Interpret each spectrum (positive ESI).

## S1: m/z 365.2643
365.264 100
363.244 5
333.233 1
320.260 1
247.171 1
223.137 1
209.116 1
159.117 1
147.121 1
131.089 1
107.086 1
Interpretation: Low-mass fragments fit 159.117 C12H15+, 107.086 C8H11+. It comes off at 425 s.

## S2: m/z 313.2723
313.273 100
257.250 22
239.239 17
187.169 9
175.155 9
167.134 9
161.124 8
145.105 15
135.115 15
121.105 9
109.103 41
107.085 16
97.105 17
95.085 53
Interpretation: The ion is C19H37O3+. It comes off at 426 s.

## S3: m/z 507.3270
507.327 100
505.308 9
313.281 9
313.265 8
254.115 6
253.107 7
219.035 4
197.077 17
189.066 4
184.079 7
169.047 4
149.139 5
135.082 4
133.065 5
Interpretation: Low-mass fragments fit 149.139 C5H17N4O+. It comes off at 457 s.

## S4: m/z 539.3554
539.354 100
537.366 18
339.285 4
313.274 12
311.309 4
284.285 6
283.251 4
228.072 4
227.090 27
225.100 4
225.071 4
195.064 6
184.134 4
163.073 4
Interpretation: No annotation. It comes off at 467 s.

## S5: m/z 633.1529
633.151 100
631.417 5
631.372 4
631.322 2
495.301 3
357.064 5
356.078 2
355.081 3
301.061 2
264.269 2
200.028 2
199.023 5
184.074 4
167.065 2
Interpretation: Likely siloxane background ion. This scan alone may not settle the call. It comes off at 486 s.

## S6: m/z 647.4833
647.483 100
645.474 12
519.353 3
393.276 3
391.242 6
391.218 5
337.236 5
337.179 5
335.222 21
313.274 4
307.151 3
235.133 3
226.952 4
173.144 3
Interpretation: Ion formula probably C37H68NaO7+. It comes off at 520 s.

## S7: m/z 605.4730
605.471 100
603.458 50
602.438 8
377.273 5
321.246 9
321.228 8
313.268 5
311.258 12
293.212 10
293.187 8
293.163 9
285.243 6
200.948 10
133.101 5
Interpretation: Low-mass fragments fit 133.101 C10H13+. It comes off at 525 s.

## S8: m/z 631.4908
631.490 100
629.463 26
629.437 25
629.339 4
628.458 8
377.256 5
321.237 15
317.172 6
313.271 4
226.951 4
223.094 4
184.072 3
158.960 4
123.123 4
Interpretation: Ion formula probably C37H68NaO6+. This scan alone may not settle the call. It comes off at 527 s.

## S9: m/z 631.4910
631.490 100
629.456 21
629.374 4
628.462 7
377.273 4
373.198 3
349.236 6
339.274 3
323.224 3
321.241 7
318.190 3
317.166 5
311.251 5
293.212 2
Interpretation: Ion formula probably C37H68NaO6+. This scan alone may not settle the call. It comes off at 529 s.

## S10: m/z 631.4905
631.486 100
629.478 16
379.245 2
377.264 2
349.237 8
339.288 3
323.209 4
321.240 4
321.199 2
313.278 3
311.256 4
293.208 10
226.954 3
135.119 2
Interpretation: Ion formula probably C37H68NaO6+. This scan alone may not settle the call. It comes off at 533 s.

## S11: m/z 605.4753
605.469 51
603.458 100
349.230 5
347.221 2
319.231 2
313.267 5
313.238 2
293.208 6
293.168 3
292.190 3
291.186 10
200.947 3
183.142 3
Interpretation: Ion formula probably C35H66NaO6+. This scan alone may not settle the call. It comes off at 534 s.

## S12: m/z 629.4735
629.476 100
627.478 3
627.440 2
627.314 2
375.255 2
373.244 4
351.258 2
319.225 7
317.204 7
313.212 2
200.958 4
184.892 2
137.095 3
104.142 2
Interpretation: Ion formula probably C37H66NaO6+. This scan alone may not settle the call. It comes off at 542 s.

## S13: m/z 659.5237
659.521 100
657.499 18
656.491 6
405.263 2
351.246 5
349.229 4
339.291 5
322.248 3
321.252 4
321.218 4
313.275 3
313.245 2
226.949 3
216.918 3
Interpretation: Ion formula probably C39H72NaO6+. This scan alone may not settle the call. It comes off at 548 s.

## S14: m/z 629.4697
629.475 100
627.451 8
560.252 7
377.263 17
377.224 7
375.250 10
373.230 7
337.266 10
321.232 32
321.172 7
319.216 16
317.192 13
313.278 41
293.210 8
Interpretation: Ion formula probably C37H66NaO6+. This scan alone may not settle the call. It comes off at 551 s.

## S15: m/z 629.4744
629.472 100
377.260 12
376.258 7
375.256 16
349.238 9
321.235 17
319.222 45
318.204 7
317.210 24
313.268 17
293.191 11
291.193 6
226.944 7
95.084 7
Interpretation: Ion formula probably C37H66NaO6+. It comes off at 552 s.
Annotated peaks: m/z 293.191 C21H25O+ | m/z 319.222 C18H32NaO3+ | m/z 349.238 C21H33O4+ | m/z 629.472 precursor

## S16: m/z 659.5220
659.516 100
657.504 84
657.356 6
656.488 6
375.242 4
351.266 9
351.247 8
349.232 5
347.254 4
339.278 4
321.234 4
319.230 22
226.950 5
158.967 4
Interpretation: Ion formula probably C39H72NaO6+. This scan alone may not settle the call. It comes off at 555 s.

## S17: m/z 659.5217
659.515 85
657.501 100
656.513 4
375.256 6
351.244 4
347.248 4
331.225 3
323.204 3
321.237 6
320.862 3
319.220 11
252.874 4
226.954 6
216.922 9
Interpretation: Ion formula probably C39H72NaO6+. It comes off at 557 s.

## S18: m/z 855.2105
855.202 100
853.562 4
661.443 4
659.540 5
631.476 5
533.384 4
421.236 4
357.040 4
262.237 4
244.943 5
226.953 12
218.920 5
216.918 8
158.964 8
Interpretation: Likely siloxane background ion. This scan alone may not settle the call. It comes off at 558 s.

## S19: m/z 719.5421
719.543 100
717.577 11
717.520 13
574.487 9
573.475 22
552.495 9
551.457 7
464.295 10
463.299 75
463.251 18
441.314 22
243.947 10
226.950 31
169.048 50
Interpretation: Ion formula probably C41H76NaO8+. It comes off at 640 s.
Annotated peaks: m/z 169.048 C8H9O4+ | m/z 441.314 C23H46NaO6+ | m/z 463.299 C25H44NaO6+ | m/z 573.475 C33H65O7+ loss of C8H11NaO | m/z 719.543 precursor
Ranked candidates for C41H76O8 [M+Na]+: 10% 2,3-diacetyloxypropyl 12-hexadecanoyloxyoctadecanoate, CCCCCCCCCCCCCCCC(=O)OC(CCCCCC)CCCCCCCCCCC(=O)OCC(COC(C)=O)OC(C)=O | 7% CCCCCCCCCCCCCCCC(=O)OCC(COC(=O)CCCCCCCCCCCCCCC)OC(=O)CCCC(=O)OC | 83% other

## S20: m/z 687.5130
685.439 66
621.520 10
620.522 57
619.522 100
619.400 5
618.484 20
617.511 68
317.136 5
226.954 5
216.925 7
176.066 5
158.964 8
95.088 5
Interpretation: Likely inorganic or metal-containing ion. It comes off at 645 s.

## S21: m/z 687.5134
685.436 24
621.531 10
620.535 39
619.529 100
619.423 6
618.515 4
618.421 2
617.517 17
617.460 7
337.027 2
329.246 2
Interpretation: Likely inorganic or metal-containing ion. It comes off at 646 s.

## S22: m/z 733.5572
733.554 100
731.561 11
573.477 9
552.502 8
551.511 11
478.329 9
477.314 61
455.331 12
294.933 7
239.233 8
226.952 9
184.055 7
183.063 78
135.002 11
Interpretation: Ion formula probably C42H78NaO8+. It comes off at 649 s.
Annotated peaks: m/z 183.063 C7H12NaO4+ | m/z 455.331 C24H48NaO6+ | m/z 477.314 C26H46NaO6+ | m/z 551.511 C37H68NaO+ loss of C5H10O7 | m/z 733.554 precursor

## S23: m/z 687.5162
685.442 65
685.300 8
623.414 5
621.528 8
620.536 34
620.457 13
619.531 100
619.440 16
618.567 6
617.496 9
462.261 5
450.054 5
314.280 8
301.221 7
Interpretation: Likely inorganic or metal-containing ion. It comes off at 656 s.

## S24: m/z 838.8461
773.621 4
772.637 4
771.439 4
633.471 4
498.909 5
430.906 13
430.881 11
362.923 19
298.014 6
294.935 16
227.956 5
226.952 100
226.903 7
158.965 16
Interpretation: Probably not a sample metabolite as such: salt cluster ion, C12H8O20F6Na11+. It comes off at 672 s.

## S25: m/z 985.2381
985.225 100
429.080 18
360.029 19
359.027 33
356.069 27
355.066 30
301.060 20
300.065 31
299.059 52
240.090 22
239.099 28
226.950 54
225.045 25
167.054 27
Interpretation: Likely siloxane background ion. It comes off at 676 s.

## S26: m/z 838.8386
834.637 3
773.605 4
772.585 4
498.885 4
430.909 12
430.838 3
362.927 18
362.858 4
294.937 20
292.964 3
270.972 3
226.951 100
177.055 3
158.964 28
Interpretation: Probably not a sample metabolite as such: salt cluster ion, C12H8O20F6Na11+. It comes off at 680 s.

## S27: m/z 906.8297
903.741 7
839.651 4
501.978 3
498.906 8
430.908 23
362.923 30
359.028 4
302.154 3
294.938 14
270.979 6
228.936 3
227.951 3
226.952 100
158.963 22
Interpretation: Probably not a sample metabolite as such: salt cluster ion, C13H13O26Na14+. This scan alone may not settle the call. It comes off at 685 s.

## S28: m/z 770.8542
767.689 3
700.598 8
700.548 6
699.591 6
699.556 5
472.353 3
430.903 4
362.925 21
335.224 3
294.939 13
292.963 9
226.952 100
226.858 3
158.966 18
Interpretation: Probably not a sample metabolite as such: salt cluster ion, C11H7O18F6Na10+. It comes off at 700 s.

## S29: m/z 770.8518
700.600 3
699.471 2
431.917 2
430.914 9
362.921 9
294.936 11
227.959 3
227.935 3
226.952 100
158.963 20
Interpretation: Probably not a sample metabolite as such: salt cluster ion, C11H7O18F6Na10+. This scan alone may not settle the call. It comes off at 704 s.

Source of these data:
Source given for the study: animalia
Instrument: maXis
Preparation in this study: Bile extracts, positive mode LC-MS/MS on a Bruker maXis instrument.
Material: bile
Method: positive mode LC-MS/MS, maXis
Title: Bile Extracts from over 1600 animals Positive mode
